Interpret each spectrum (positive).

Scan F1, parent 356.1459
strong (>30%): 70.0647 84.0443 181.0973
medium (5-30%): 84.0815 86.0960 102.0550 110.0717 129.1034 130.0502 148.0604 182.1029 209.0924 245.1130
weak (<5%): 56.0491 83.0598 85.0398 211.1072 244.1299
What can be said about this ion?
Ion C15H22N3O7+, likely [M+H]+ of C15H21N3O7; structure open. Estimated probability 0.90. Observed at 5.6 min.
Candidates, with the chance of each: O=C(O)CCC(NC(=O)C1CCCN1C(=O)C1CCC(=O)N1)C(=O)O as [M+H]+ (in silico) 0.18; Glu-Pro-Glu, NC(CCC(=O)O)C(=O)N1CCCC1C(=O)NC(CCC(=O)O)C(=O)O as [M+H-H2O]+ 0.04; other 0.78
Annotated peaks: 245.1130 C10H17N2O5+ (loss of C5H5NO2); 244.1299 C10H18N3O4+ (loss of C5H4O3); 209.0924 C10H13N2O3+ (loss of C5H9NO4); 181.0973 C9H13N2O2+ (loss of C6H9NO5); 148.0604 C5H10NO4+; 130.0502 C5H8NO3+; 129.1034 C6H13N2O+; 110.0717 C5H8N3+; 102.0550 C4H8NO2+; 86.0960 C5H12N+; 84.0815 C5H10N+; 84.0443 C4H6NO+; 70.0647 C4H8N+

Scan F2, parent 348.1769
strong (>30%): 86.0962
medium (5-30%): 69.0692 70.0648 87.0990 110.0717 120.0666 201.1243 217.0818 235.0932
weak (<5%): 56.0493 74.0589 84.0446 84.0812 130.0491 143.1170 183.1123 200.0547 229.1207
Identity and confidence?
[M+H]+ of C14H25N3O7; a weak lead is Ile-Asp-Thr, CCC(C)C(N)C(=O)NC(CC(=O)O)C(=O)NC(C(=O)O)C(C)O or something close to it. Class: Polypeptides. Estimated probability 0.52. Observed at 5.3 min.
Candidates for C14H25N3O7 [M+H]+, with the chance of each: Ile-Asp-Thr, CCC(C)C(N)C(=O)NC(CC(=O)O)C(=O)NC(C(=O)O)C(C)O 0.35; Leu-Asp-Thr, CC(C)CC(N)C(=O)NC(CC(=O)O)C(=O)NC(C(=O)O)C(C)O 0.05; other 0.60
Annotated peaks: 235.0932 C8H15N2O6+ (loss of C6H11NO); 217.0818 C8H13N2O5+ (loss of C6H13NO2); 201.1243 C9H17N2O3+ (loss of C5H9NO4); 120.0666 C4H10NO3+; 110.0717 C5H8N3+; 86.0962 C5H12N+; 70.0648 C4H8N+; 69.0692 C5H9+

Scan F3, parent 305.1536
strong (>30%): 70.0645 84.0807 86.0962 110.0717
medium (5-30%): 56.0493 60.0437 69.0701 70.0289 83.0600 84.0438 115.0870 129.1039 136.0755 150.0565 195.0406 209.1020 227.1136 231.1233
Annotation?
Small ions: 115.0870 C5H11N2O+, 110.0717 C5H8N3+, 86.0962 C5H12N+, 84.0807 C5H10N+, 83.0600 C4H7N2+, 70.0289 C3H4NO+, 69.0701 C5H9+, 56.0493 C3H6N+. No formula scored well. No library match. Observed at 5.5 min.

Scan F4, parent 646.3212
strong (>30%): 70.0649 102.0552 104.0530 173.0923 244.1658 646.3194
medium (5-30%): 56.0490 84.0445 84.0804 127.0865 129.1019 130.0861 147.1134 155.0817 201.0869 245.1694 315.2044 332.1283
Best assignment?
Small ions: 173.0923 C7H13N2O3+, 155.0817 C7H11N2O2+, 147.1134 C6H15N2O2+, 127.0865 C6H11N2O+, 102.0552 C4H8NO2+, 84.0804 C5H10N+, 84.0445 C4H6NO+, 70.0649 C4H8N+, 56.0490 C3H6N+. No formula scored well. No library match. Observed at 5.5 min.

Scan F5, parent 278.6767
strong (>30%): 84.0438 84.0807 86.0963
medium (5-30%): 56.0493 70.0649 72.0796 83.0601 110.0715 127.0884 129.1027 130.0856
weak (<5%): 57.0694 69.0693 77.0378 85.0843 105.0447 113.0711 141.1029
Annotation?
Small ions: 70.0649 C4H8N+, 56.0493 C3H6N+. No formula scored well. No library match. Observed at 5.3 min.

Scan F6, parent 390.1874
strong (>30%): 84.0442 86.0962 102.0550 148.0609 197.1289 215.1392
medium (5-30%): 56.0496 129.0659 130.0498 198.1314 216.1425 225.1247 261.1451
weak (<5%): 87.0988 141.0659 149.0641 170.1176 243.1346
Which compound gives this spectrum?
[M+H]+ of C16H27N3O8; a weak lead is Glu-Leu-Glu, CC(C)CC(NC(=O)C(N)CCC(=O)O)C(=O)NC(CCC(=O)O)C(=O)O or something close to it. Estimated probability 0.63. Observed at 5.3 min.
Candidates for C16H27N3O8 [M+H]+, with the chance of each: Glu-Leu-Glu, CC(C)CC(NC(=O)C(N)CCC(=O)O)C(=O)NC(CCC(=O)O)C(=O)O 0.63; Glu-Ile-Glu, CCC(C)C(NC(=O)C(N)CCC(=O)O)C(=O)NC(CCC(=O)O)C(=O)O 0.04; other 0.33
Annotated peaks: 261.1451 C11H21N2O5+ (loss of C5H7NO3); 215.1392 C10H19N2O3+ (loss of C6H9NO5); 197.1289 C10H17N2O2+ (loss of C6H11NO6); 148.0609 C5H10NO4+; 141.0659 C6H9N2O2+; 130.0498 C5H8NO3+; 129.0659 C5H9N2O2+; 102.0550 C4H8NO2+; 86.0962 C5H12N+; 84.0442 C4H6NO+; 56.0496 C3H6N+

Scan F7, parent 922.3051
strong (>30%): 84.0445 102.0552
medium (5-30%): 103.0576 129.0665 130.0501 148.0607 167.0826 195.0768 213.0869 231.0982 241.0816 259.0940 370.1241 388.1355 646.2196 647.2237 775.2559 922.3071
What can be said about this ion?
Small ions: 148.0607 C5H10NO4+, 130.0501 C5H8NO3+, 129.0665 C5H9N2O2+, 102.0552 C4H8NO2+, 84.0445 C4H6NO+. No formula scored well. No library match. Observed at 5.4 min.

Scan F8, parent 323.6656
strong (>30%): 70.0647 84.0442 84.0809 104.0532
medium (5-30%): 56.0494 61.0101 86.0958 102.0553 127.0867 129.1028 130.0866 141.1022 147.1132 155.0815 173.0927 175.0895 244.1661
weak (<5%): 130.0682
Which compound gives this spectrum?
Small ions: 102.0553 C4H8NO2+, 84.0809 C5H10N+, 84.0442 C4H6NO+, 70.0647 C4H8N+, 56.0494 C3H6N+. No formula scored well. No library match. Observed at 5.5 min.

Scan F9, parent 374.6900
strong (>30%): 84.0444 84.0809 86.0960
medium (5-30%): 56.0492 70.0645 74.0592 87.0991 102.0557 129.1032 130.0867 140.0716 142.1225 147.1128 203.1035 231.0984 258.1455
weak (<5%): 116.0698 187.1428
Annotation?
Small ions: 147.1128 C6H15N2O2+, 142.1225 C8H16NO+, 130.0867 C6H12NO2+, 102.0557 C4H8NO2+, 86.0960 C5H12N+, 84.0809 C5H10N+, 84.0444 C4H6NO+, 56.0492 C3H6N+. No formula scored well. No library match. Observed at 5.3 min.

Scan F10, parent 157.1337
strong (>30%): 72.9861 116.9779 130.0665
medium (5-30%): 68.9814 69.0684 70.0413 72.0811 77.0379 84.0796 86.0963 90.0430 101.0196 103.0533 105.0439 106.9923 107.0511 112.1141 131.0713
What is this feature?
Best ion formula, uncertain: C8H17N2O+. The call may need more than this one scan. Some main peaks are unassigned, so the spectrum may be mixed. Observed at 5.7 min.

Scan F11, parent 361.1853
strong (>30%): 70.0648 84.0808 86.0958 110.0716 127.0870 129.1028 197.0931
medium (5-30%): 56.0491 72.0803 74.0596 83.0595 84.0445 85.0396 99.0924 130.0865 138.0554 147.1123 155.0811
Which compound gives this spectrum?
Small ions: 138.0554 C7H8NO2+, 130.0865 C6H12NO2+, 129.1028 C6H13N2O+, 127.0870 C6H11N2O+, 110.0716 C5H8N3+, 99.0924 C5H11N2+, 85.0396 C3H5N2O+, 84.0808 C5H10N+, 84.0445 C4H6NO+, 74.0596 C3H8NO+, 72.0803 C4H10N+, 70.0648 C4H8N+, 56.0491 C3H6N+. No formula scored well. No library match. Observed at 5.5 min.

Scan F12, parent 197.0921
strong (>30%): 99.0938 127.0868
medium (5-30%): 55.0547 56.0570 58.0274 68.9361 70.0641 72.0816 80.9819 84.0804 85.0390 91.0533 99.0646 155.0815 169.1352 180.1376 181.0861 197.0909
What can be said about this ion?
Ion C9H13N2O3+, likely [M+H]+ of C9H12N2O3; structure open. Estimated probability 0.72. Observed at 5.4 min.
Candidates, with the chance of each: 1-acetyl-3-propylidenepiperazine-2,5-dione, CCC=C1NC(=O)CN(C(C)=O)C1=O as [M+H]+ 0.10; Cairomycin A, CC(C)C1NC(=O)C(CC(=O)O)NC1=O as [M+H-H2O]+ 0.06; other 0.84
Annotated peaks: 197.0909 C9H13N2O3+ precursor; 155.0815 C7H11N2O2+ (loss of C2H2O); 127.0868 C6H11N2O+ (loss of C3H2O2); 85.0390 C3H5N2O+ (loss of C6H8O2); 84.0804 C5H10N+ (loss of C4H3NO3); 72.0816 C4H10N+ (loss of C5H3NO3); 55.0547 C4H7+ (loss of C5H6N2O3)

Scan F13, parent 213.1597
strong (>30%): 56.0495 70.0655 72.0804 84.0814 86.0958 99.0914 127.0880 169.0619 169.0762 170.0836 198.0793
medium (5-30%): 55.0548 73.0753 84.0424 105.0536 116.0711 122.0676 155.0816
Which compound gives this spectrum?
Best ion formula, uncertain: C11H21N2O2+. Observed at 5.3 min.

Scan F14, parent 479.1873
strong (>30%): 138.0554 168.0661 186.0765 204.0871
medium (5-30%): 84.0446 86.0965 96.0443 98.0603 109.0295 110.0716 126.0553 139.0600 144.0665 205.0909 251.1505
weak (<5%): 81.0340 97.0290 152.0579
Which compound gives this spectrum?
[M+H-H2O]+ of C19H32N2O13; probably (NAG)(NAM)-None, CC(=O)NC1C(OC2C(CO)OC(O)C(NC(C)=O)C2OC(C)C(=O)O)OC(CO)C(O)C1O or a near isomer. Estimated probability 0.80. Observed at 5.5 min.
Candidates, with the chance of each: (NAG)(NAM)-None, CC(=O)NC1C(OC2C(CO)OC(O)C(NC(C)=O)C2OC(C)C(=O)O)OC(CO)C(O)C1O as [M+H-H2O]+ 0.47; (NAG)(anNAM)-None, CC(=O)NC1C(OC2C3COC(O3)C(NC(C)=O)C2OC(C)C(=O)O)OC(CO)C(O)C1O as [M+H]+ 0.07; beta-MurNAc-(1->4)-GlcpNAc, CC(=O)NC1C(O)OC(CO)C(OC2OC(CO)C(O)C(OC(C)C(=O)O)C2NC(C)=O)C1O as [M+H-H2O]+ 0.07; CC(=O)NC1C(OC(=O)C(C)OC2C(O)C(CO)OC(O)C2NC(C)=O)OC(CO)C(O)C1O as [M+H-H2O]+ 0.03; other 0.36
Annotated peaks: 204.0871 C8H14NO5+; 186.0765 C8H12NO4+; 168.0661 C8H10NO3+; 144.0665 C6H10NO3+; 138.0554 C7H8NO2+; 126.0553 C6H8NO2+; 109.0295 C6H5O2+; 98.0603 C5H8NO+; 97.0290 C5H5O2+; 96.0443 C5H6NO+; 86.0965 C5H12N+; 84.0446 C4H6NO+; 81.0340 C5H5O+

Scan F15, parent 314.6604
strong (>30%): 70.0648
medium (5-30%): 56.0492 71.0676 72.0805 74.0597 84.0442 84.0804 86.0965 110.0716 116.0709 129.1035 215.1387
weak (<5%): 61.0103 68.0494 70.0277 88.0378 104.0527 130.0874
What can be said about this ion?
Small ions: 110.0716 C5H8N3+, 86.0965 C5H12N+, 84.0804 C5H10N+, 84.0442 C4H6NO+, 74.0597 C3H8NO+, 72.0805 C4H10N+, 70.0648 C4H8N+, 56.0492 C3H6N+. No formula scored well. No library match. Observed at 5.6 min.

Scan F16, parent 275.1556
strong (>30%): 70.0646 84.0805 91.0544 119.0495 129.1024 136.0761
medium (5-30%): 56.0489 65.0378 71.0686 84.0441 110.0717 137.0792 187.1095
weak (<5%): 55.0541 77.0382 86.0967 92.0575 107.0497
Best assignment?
Small ions: 129.1024 C6H13N2O+, 110.0717 C5H8N3+, 91.0544 C7H7+, 84.0805 C5H10N+, 70.0646 C4H8N+. No formula scored well. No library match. Observed at 5.5 min.

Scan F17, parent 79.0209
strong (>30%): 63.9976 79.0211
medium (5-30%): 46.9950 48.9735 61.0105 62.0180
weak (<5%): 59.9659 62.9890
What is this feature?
Likely Dimethyl sulfoxide, C[S+](C)[O-] (C2H6OS, [M+H]+). Estimated probability 0.78. Observed at 5.4 min.
Candidates for C2H6OS [M+H]+, with the chance of each: Dimethyl sulfoxide, C[S+](C)[O-] 0.78; other 0.22
Annotated peaks: 79.0211 C2H7OS+ precursor; 61.0105 C2H5S+ (loss of H2O); 48.9735 HOS+ (loss of C2H6); 46.9950 CH3S+ (loss of CH4O)

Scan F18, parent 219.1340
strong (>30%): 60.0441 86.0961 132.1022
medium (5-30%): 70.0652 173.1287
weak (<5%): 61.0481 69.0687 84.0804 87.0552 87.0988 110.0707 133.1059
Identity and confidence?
Ion C9H19N2O4+, likely [M+H]+ of C9H18N2O4; structure open. Estimated probability 0.98. Observed at 5.4 min.
Candidates for C9H18N2O4 [M+H]+, with the chance of each: Serylleucine, CC(C)CC(NC(=O)C(N)CO)C(=O)O 0.30; Ser-Ile, CCC(C)C(NC(=O)C(N)CO)C(=O)O 0.13; other 0.57
Annotated peaks: 173.1287 C8H17N2O2+ (loss of CH2O2); 132.1022 C6H14NO2+ (loss of C3H5NO2); 86.0961 C5H12N+ (loss of C4H7NO4); 70.0652 C4H8N+ (loss of C5H11NO4); 60.0441 C2H6NO+ (loss of C7H13NO3)

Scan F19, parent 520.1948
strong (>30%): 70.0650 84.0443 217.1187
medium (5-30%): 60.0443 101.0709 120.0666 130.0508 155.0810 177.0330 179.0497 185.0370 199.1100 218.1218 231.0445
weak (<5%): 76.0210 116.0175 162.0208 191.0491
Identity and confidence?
Small ions: 101.0709 C4H9N2O+, 84.0443 C4H6NO+, 70.0650 C4H8N+, 60.0443 C2H6NO+. No formula scored well. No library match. Observed at 5.6 min.

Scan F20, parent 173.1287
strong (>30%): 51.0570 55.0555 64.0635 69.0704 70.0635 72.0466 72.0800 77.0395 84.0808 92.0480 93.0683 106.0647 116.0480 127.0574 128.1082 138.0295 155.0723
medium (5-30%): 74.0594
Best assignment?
Best ion formula, uncertain: C8H17N2O2+. Observed at 5.4 min.

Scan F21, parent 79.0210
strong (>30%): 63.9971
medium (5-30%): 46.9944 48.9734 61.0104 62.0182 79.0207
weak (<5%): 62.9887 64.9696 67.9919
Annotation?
Likely Dimethyl sulfoxide, C[S+](C)[O-] (C2H6OS, [M+H]+). Estimated probability 0.78. Observed at 5.4 min.
Candidates for C2H6OS [M+H]+, with the chance of each: Dimethyl sulfoxide, C[S+](C)[O-] 0.78; other 0.22
Annotated peaks: 79.0207 C2H7OS+ precursor; 61.0104 C2H5S+ (loss of H2O); 48.9734 HOS+ (loss of C2H6); 46.9944 CH3S+ (loss of CH4O)

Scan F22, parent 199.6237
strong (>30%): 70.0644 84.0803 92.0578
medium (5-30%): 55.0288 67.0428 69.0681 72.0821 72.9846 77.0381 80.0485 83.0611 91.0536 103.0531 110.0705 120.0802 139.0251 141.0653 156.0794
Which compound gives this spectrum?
No formula scored well. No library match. Observed at 5.6 min.

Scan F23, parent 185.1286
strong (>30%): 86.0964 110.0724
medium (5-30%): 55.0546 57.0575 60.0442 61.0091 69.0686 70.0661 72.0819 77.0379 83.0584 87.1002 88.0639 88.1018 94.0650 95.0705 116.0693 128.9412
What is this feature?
Best ion formula, uncertain: C9H17N2O2+. Estimated probability 0.89. Observed at 5.6 min.
Candidates, with the chance of each: 3-methyl-6-(2-methylpropyl)piperazine-2,5-dione, CC(C)CC1NC(=O)C(C)NC1=O as [M+H]+ 0.05; 3-[(2S)-Butan-2-yl]-6-methylpiperazine-2,5-dione, CCC(C)C1NC(=O)C(C)NC1=O as [M+H]+ 0.04; Leu-ala, CC(C)CC(N)C(=O)NC(C)C(=O)O as [M+H-H2O]+ 0.03; other 0.88
Annotated peaks: 94.0650 C6H8N+ (loss of C3H9NO2); 86.0964 C5H12N+ (loss of C4H5NO2); 77.0379 C6H5+ (loss of C3H12N2O2); 70.0661 C4H8N+ (loss of C5H9NO2); 60.0442 C2H6NO+ (loss of C7H11NO); 55.0546 C4H7+ (loss of C5H10N2O2)

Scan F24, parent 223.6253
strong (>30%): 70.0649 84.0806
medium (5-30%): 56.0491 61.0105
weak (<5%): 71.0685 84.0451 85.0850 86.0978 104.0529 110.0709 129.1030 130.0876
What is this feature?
No formula scored well. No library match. Observed at 5.6 min.

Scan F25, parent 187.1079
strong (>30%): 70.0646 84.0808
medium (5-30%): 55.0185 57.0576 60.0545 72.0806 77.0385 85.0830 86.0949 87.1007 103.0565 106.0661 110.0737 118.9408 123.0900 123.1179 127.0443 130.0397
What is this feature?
Ion C8H15N2O3+, likely [M+H]+ of C8H14N2O3; structure open. Class: Carboxylic acids and derivatives. Estimated probability 0.81. Observed at 5.6 min.
Annotated peaks: 106.0661 C7H8N+ (loss of CH7NO3); 84.0808 C5H10N+ (loss of C3H5NO3); 77.0385 C6H5+ (loss of C2H10N2O3); 72.0806 C4H10N+ (loss of C4H5NO3); 70.0646 C4H8N+ (loss of C4H7NO3); 55.0185 C3H3O+ (loss of C5H12N2O2)

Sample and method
Organism: Pseudomonas aeruginosa
Acquired on: timsTOF Pro
Sample: strain: isolate ESP027; extract: methanol; material: bacterial cell pellet; method: reversed-phase C18 LC-MS, ESI positive, timsTOF Pro; medium: LB medium; time: grown to OD600 about 2
Dataset: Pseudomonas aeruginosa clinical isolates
Keywords: Pseudomonas aeruginosa
